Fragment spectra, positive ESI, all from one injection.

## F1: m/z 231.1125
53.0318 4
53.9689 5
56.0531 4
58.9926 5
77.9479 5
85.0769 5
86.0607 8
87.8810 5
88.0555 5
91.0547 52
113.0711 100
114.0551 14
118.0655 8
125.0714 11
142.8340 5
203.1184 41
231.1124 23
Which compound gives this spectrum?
Likely formula C13H14N2O2 ([M+H]+, ion C13H15N2O2+). Estimated probability 0.70. It comes off at 273 s.
Peaks: 85.0769: C4H9N2+; 86.0607: C4H8NO+; 91.0547: C7H7+; 113.0711: C5H9N2O+; 114.0551: C5H8NO2+; 118.0655: C8H8N+; 125.0714: C6H9N2O+; 203.1184: C12H15N2O+ (loss of CO); 231.1124: C13H15N2O2+ precursor
Chance of each structure for C13H14N2O2 [M+H]+: 2-benzyl-4-(dimethylaminomethylidene)-1,3-oxazol-5-one, CN(C)C=C1N=C(Cc2ccccc2)OC1=O, p=0.11; none of these, p=0.89

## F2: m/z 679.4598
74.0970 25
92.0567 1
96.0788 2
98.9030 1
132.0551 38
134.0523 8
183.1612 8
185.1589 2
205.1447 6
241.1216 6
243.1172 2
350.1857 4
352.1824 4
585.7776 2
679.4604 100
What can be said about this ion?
Composition C33H68NaO12+; not identified further. Another ion of the same compound would help confirm this. It comes off at 271 s.

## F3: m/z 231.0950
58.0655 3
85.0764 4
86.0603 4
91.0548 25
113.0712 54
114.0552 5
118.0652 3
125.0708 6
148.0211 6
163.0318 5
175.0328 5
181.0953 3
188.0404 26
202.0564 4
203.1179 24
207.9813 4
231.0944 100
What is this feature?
Fragments with one fitting formula: 118.0652 C8H8N+, 91.0548 C7H7+, 86.0603 C4H8NO+, 85.0764 C4H9N2+. Often a marker: 91.0548 (benzyl or tropylium); isomers are possible. No formula scored well. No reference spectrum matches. It comes off at 271 s.

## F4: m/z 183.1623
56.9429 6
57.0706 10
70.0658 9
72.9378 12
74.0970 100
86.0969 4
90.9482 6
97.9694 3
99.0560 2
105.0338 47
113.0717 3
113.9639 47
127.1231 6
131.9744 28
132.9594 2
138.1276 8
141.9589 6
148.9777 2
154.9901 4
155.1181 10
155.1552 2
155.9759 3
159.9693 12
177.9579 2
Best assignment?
Fragments with one fitting formula: 138.1276 C9H16N+, 127.1231 C7H15N2+, 74.0970 C4H12N+. No formula scored well. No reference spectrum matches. It comes off at 274 s.

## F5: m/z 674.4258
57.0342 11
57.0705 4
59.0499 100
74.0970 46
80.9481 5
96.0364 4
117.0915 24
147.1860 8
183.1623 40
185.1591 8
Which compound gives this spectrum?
Fragments with one fitting formula: 117.0915 C6H13O2+, 74.0970 C4H12N+. No formula scored well. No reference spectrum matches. It comes off at 272 s.

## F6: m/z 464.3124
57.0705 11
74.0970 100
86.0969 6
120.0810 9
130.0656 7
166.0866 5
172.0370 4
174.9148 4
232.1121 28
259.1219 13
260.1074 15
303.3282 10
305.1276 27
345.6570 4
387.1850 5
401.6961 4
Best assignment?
Fragments with one fitting formula: 166.0866 C9H12NO2+, 130.0656 C9H8N+, 120.0810 C8H10N+, 86.0969 C5H12N+, 74.0970 C4H12N+. Tentative formulas, best first: C25H42N3O5+, score 0.14. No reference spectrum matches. It comes off at 272 s.

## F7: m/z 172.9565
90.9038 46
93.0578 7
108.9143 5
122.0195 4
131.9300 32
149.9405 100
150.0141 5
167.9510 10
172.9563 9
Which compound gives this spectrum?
Reads as inorganic or metal-containing ion. Estimated probability 0.80. It comes off at 278 s.

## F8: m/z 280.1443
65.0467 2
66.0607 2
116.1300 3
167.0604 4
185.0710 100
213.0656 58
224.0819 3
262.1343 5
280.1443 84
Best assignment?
Likely formula C17H17N3O ([M+H]+, ion C17H18N3O+). Estimated probability 0.85. It comes off at 275 s.
Peaks: 167.0604: C11H7N2+; 185.0710: C11H9N2O+ (loss of C6H9N); 262.1343: C17H16N3+ (loss of H2O); 280.1443: C17H18N3O+ precursor

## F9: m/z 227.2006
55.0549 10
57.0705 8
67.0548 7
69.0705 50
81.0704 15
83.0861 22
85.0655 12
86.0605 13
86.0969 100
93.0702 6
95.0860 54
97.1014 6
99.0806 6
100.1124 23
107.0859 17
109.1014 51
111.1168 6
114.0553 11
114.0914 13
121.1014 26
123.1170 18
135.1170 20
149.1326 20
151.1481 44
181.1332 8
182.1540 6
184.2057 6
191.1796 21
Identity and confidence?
Losses from the precursor: 2 H2O to 191.1796. Fragments with one fitting formula: 151.1481 C11H19+, 123.1170 C9H15+, 111.1168 C8H15+, 109.1014 C8H13+, 99.0806 C6H11O+, 97.1014 C7H13+, 95.0860 C7H11+, 83.0861 C6H11+, 81.0704 C6H9+, 67.0548 C5H7+. No formula scored well. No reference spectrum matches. It comes off at 279 s.

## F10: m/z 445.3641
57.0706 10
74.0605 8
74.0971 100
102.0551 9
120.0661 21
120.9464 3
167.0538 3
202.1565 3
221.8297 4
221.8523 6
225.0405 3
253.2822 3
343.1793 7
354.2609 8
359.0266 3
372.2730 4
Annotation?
Fragments with one fitting formula: 120.0661 C4H10NO3+, 102.0551 C4H8NO2+, 74.0605 C3H8NO+. No formula scored well. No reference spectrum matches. It comes off at 279 s.

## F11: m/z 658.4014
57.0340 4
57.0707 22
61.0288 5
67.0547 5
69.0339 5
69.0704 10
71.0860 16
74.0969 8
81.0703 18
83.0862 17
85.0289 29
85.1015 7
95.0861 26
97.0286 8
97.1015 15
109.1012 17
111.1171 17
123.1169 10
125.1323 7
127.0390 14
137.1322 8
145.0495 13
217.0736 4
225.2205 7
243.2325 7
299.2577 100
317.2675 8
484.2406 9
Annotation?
Ion formula probably C30H60NO14+. It comes off at 281 s.
Peaks: 57.0707: C4H9+; 61.0288: C2H5O2+; 67.0547: C5H7+; 69.0339: C4H5O+; 69.0704: C5H9+; 71.0860: C5H11+; 81.0703: C6H9+; 83.0862: C6H11+; 85.0289: C4H5O2+; 85.1015: C6H13+; 95.0861: C7H11+; 97.0286: C5H5O2+; 97.1015: C7H13+; 109.1012: C8H13+; 111.1171: C8H15+; 123.1169: C9H15+; 125.1323: C9H17+; 127.0390: C6H7O3+; 137.1322: C10H17+; 145.0495: C6H9O4+; 243.2325: C15H31O2+; 299.2577: C18H35O3+; 484.2406: C20H38NO12+

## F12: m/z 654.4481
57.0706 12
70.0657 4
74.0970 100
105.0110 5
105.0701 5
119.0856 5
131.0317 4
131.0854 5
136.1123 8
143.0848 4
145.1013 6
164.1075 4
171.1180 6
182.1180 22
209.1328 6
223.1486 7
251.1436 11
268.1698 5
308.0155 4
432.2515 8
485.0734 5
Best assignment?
Fragments with one fitting formula: 145.1013 C11H13+, 136.1123 C9H14N+, 74.0970 C4H12N+. No formula scored well. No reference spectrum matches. It comes off at 274 s.

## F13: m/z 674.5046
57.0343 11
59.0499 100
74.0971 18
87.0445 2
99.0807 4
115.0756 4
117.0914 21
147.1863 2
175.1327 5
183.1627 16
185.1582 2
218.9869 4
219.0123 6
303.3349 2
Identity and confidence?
[M+NH4]+ of C33H68O12, probably PPG (11), CC(O)COC(C)COC(C)COC(C)COC(C)COC(C)COC(C)COC(C)COC(C)COC(C)COC(C)CO. Likely class: Organooxygen compounds. Estimated probability 0.87. It comes off at 271 s.
Peaks: 57.0343: C3H5O+; 59.0499: C3H7O+; 117.0914: C6H13O2+; 175.1327: C9H19O3+
Chance of each structure for C33H68O12 [M+NH4]+: PPG (11), CC(O)COC(C)COC(C)COC(C)COC(C)COC(C)COC(C)COC(C)COC(C)COC(C)COC(C)CO, p=0.87; none of these, p=0.13

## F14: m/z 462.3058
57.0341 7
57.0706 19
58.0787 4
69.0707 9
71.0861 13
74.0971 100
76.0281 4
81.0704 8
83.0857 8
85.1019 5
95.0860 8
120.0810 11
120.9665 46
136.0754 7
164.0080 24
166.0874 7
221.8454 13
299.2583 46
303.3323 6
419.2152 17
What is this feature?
Fragments with one fitting formula: 120.0810 C8H10N+, 95.0860 C7H11+, 83.0857 C6H11+, 81.0704 C6H9+, 71.0861 C5H11+. No formula scored well. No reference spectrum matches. It comes off at 280 s.

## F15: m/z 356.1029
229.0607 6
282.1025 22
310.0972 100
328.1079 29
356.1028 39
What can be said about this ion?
[M+H]+ of C21H13N3O3, probably Pityriacitrin B, O=C(O)c1cc2c([nH]c3ccccc32)c(C(=O)c2c[nH]c3ccccc23)n1. Estimated probability 0.74. It comes off at 281 s.
Peaks: 229.0607: C12H9N2O3+; 282.1025: C19H12N3+ (loss of C2H2O3); 310.0972: C20H12N3O+ (loss of CH2O2); 328.1079: C20H14N3O2+ (loss of CO); 356.1028: C21H14N3O3+ precursor
Chance of each structure for C21H13N3O3 [M+H]+: Pityriacitrin B, O=C(O)c1cc2c([nH]c3ccccc32)c(C(=O)c2c[nH]c3ccccc23)n1, p=0.74; none of these, p=0.26

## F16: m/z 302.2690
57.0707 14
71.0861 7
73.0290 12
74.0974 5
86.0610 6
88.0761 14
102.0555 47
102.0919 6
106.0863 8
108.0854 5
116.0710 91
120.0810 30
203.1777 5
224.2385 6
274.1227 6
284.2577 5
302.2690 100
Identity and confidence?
[M+H]+ of C17H35NO3; probably CCCCCCCCCCCCCNC(C(=O)O)C(C)O or a near isomer. Estimated probability 0.80. It comes off at 275 s.
Peaks: 57.0707: C4H9+; 71.0861: C5H11+; 73.0290: C3H5O2+; 74.0974: C4H12N+; 86.0610: C4H8NO+; 88.0761: C4H10NO+; 102.0555: C4H8NO2+; 102.0919: C5H12NO+; 106.0863: C4H12NO2+; 116.0710: C5H10NO2+; 120.0810: C8H10N+; 224.2385: C15H30N+ (loss of C2H6O3); 302.2690: C17H36NO3+ precursor
Chance of each structure for C17H35NO3 [M+H]+: CCCCCCCCCCCCCNC(C(=O)O)C(C)O, p=0.80; 3-hydroxy-2-(tetradecylamino)propanoic acid, CCCCCCCCCCCCCCNC(CO)C(=O)O, p=0.06; none of these, p=0.14

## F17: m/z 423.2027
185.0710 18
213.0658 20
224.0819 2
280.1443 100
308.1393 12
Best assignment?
[M+H]+ of C23H26N4O4; a weak lead is CC(C)CC(NC(=O)c1cc2c(cn1)[nH]c1ccccc12)C(=O)N1CCCC1C(=O)O or something close to it. Likely class: Carboxylic acids and derivatives. Estimated probability 0.65. It comes off at 274 s.
Peaks: 185.0710: C11H9N2O+; 213.0658: C12H9N2O2+; 280.1443: C17H18N3O+; 308.1393: C18H18N3O2+
Chance of each structure for C23H26N4O4 [M+H]+: CC(C)CC(NC(=O)c1cc2c(cn1)[nH]c1ccccc12)C(=O)N1CCCC1C(=O)O, p=0.65; CCC(C)C(NC(=O)c1cc2c(cn1)[nH]c1ccccc12)C(=O)N1CCCC1C(=O)O, p=0.06; none of these, p=0.29

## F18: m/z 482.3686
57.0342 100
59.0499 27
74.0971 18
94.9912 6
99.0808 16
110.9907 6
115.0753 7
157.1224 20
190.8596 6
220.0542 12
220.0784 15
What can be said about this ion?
Likely formula C24H48O8 ([M+NH4]+, ion C24H52NO8+). Likely class: Organooxygen compounds. Estimated probability 0.81. It comes off at 275 s.
Peaks: 57.0342: C3H5O+; 59.0499: C3H7O+; 99.0808: C6H11O+; 115.0753: C6H11O2+; 157.1224: C9H17O2+
Chance of each structure for C24H48O8 [M+NH4]+: C=CCOCC(C)OCC(C)OCC(C)OCC(C)OCC(C)OCC(C)OCC(C)O (in silico), p=0.22; none of these, p=0.78

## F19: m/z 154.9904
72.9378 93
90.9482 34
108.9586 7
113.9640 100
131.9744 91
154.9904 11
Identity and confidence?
Reads as inorganic or metal-containing ion. Estimated probability 0.80. It comes off at 279 s.

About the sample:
Organism or sample type: Bacillus subtilis
Study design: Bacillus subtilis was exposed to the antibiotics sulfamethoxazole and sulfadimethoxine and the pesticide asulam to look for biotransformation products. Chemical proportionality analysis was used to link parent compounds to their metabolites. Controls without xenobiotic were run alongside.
Treatment: sulfamethoxazole
Title: ChemProp2-Xenobiotic Metabolism
Keywords: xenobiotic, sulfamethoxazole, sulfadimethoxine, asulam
